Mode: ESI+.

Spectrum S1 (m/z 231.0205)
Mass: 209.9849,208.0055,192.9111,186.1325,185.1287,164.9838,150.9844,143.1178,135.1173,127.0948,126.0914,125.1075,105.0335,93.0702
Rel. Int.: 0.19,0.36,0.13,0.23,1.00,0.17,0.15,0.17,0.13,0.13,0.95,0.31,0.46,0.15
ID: No confident formula. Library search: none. Eluted at 507 s.

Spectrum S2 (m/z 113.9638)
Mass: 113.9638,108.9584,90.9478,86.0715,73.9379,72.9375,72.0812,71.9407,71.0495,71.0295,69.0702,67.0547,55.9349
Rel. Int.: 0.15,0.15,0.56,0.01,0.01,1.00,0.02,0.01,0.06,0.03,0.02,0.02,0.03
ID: Probably not a sample metabolite as such: iron adduct ion, FeC2H4NO+. Eluted at 508 s.

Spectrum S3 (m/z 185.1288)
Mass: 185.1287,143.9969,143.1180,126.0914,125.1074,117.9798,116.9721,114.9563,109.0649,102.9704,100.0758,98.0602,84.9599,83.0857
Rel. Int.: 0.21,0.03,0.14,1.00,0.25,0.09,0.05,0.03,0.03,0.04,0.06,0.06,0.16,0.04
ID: Tentatively N-[3-(2-oxopyrrolidin-1-yl)propyl]acetamide, CC(=O)NCCCN1CCCC1=O (C9H16N2O2, [M+H]+). Eluted at 508 s.
Peaks: 83.0857 C6H11+; 98.0602 C5H8NO+; 100.0758 C5H10NO+; 125.1074 C7H13N2+; 126.0914 C7H12NO+; 143.1180 C7H15N2O+; 185.1287 precursor
Ranked candidates for C9H16N2O2 [M+H]+: N-[3-(2-oxopyrrolidin-1-yl)propyl]acetamide, CC(=O)NCCCN1CCCC1=O 0.51; something else 0.49

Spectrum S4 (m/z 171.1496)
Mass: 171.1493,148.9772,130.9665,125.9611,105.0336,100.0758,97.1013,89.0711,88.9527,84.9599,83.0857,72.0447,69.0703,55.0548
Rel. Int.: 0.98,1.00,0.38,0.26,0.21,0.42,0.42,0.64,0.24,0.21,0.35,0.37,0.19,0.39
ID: Ion formula probably C9H19N2O+. Eluted at 509 s.
Peaks: 55.0548 C4H7+; 69.0703 C5H9+; 72.0447 C3H6NO+; 83.0857 C6H11+; 89.0711 C3H9N2O+; 97.1013 C7H13+; 100.0758 C5H10NO+; 171.1493 precursor

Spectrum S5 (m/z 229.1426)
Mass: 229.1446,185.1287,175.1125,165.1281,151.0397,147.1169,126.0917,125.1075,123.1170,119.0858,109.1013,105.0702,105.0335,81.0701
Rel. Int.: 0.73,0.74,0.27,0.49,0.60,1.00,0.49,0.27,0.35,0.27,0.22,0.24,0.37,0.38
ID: Tentatively the lipid FA 12:2;O2 (C12H20O4, [M+H]+). Eluted at 509 s.
Peaks: 81.0701 C6H9+; 105.0335 C7H5O+; 105.0702 C8H9+; 109.1013 C8H13+; 119.0858 C9H11+; 123.1170 C9H15+; 147.1169 C11H15+; 165.1281 C11H17O+; 175.1125 C12H15O+; 229.1446 precursor

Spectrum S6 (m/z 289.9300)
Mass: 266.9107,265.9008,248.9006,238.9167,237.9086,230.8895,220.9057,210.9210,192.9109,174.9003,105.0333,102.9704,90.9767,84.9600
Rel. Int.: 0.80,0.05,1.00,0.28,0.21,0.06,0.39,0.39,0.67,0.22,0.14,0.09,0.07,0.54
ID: Reads as inorganic or metal-containing ion. Eluted at 509 s.

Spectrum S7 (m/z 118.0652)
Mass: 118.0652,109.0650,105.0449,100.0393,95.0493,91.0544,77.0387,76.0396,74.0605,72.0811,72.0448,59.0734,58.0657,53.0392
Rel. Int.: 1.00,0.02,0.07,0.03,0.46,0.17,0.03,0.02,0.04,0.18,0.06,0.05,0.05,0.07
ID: The ion is C8H8N+. Eluted at 511 s.

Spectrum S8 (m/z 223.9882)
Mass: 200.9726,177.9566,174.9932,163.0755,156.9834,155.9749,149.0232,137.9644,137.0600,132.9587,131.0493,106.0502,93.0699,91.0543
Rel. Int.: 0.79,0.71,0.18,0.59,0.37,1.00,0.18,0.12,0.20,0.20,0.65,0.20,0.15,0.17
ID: Reads as inorganic or metal-containing ion. This scan alone may not settle the call. Eluted at 512 s.

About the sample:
Organism or sample type: Homo sapiens
Mass spectrometer: Q Exactive
Run details: material: urine; clinical group: healthy; extract: methanol; method: C18 positive ESI, Q Exactive
Title: Amerindians UrbanizationGradient
